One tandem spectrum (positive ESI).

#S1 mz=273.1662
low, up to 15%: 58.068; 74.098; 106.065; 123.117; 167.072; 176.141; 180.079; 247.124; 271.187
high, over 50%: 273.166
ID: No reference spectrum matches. No formula scored well. Low-mass fragments fit 123.117 C9H15+. RT = 15.6 min

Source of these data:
Species: Taonia atomaria
Instrument: LCMS-qTOF
Preparation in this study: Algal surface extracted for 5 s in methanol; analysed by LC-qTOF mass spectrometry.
Study design: Surface metabolites of the brown alga Taonia atomaria were extracted by a brief methanol dip as part of the EMBRC-France EMPREINTES project.
Run details: material: algal surface extract; extract: methanol, 5 s surface dip
Project: Taonia atomaria EMPREINTES project
Keywords: Seaweed Surface Metabolomics
